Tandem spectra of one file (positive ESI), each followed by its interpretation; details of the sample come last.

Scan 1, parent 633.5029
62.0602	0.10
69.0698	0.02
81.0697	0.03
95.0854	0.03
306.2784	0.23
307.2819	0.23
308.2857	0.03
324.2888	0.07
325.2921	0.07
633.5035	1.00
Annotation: Ion formula probably C37H70NaO6+. Eluted at 10.9 min.

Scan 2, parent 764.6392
57.0701	0.24 [C4H9+]
67.0542	0.63 [C5H7+]
81.0698	0.40 [C6H9+]
95.0854	0.48 [C7H11+]
109.1010	0.85 [C8H13+]
227.2002	0.29 [C14H27O2+]
283.2623	0.28 [C18H35O2+]
467.3718	0.65 [C28H51O5+]
491.3724	1.00 [C30H51O5+]
575.5010	0.50 [C37H67O4+]
Annotation: Ion formula probably C46H86NO7+. Eluted at 10.9 min.

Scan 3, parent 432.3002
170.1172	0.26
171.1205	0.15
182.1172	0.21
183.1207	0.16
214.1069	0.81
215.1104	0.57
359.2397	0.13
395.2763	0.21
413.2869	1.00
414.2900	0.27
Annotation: Ion formula probably C26H40NO4+. What was isolated is the M+2 isotope of that ion. Eluted at 11.0 min.

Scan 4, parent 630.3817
62.0601	0.02 [C2H8NO+]
81.0697	0.02 [C6H9+]
95.0853	0.02 [C7H11+]
306.2784	0.10 [C20H36NO+]
313.2736	0.03 [C19H37O3+]
314.2768	0.03
324.2885	0.03 [C20H38NO2+]
576.5067	0.02
602.3894	0.03 [C30H53N5NaO6+]
630.3815	1.00 [C31H53N5NaO7+ precursor]
Annotation: Likely formula C31H53N5O7 ([M+Na]+, ion C31H53N5NaO7+). This scan alone may not settle the call. (p = 0.84). Eluted at 10.9 min.

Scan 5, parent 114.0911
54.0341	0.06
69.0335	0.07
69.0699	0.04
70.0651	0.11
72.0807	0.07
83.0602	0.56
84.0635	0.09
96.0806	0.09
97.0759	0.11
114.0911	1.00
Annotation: Likely formula C6H11NO ([M+H]+, ion C6H12NO+). Eluted at 10.9 min.

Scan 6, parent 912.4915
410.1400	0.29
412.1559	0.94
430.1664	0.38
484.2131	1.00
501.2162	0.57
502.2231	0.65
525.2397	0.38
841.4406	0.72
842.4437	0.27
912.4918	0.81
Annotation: No confident match or formula. Eluted at 10.9 min.

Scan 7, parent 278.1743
67.0542	0.06 [C5H7+]
70.0650	0.05 [C4H8N+]
81.0697	0.10 [C6H9+]
95.0853	0.08 [C7H11+]
109.1010	0.05 [C8H13+]
123.1164	0.04 [C9H15+]
140.0339	0.14 [C6H6NO3+]
154.0493	0.04 [C7H8NO3+]
182.0807	0.03 [C9H12NO3+]
278.1743	1.00 [C16H24NO3+ precursor]
Annotation: Likely formula C16H23NO3 ([M+H]+, ion C16H24NO3+). (p = 0.88). Eluted at 11.0 min.
Possible structures for C16H23NO3 [M+H]+ (probability): 33% Cordypyridone B, C=CC1(C)CC(C)CC(C)C1c1c(O)ccn(O)c1=O; 16% CC1CC(C)C2c3c(ccn(O)c3=O)OC(C)C2(C)C1; 12% C=CCC1CC(C)CC(C)C1c1c(O)ccn(O)c1=O; 10% Hypocrellutin A, CC1CC(C)C2c3c(ccn(O)c3=O)OC(C)(C1)C2C; 29% something else

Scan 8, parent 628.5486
57.0701	0.29 [C4H9+]
71.0854	0.28 [C5H11+]
81.0697	0.32 [C6H9+]
83.0854	0.21 [C6H11+]
95.0853	0.39 [C7H11+]
109.1010	0.29 [C8H13+]
313.2729	1.00 [C19H37O3+]
355.2839	0.26 [C21H39O4+]
575.5021	0.35 [C37H67O4+]
593.5133	0.28 [C37H69O5+]
Annotation: Likely formula C37H70O6 ([M+NH4]+, ion C37H74NO6+). (p = 0.95). Eluted at 10.9 min.

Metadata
Organism: Alternaria
MS platform: Q Exactive
Time: 3 weeks
Method: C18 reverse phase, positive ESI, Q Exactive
Material: fungal culture extract
Extract: ethyl acetate
Project: Chemical and Genetic Fungal Diversity
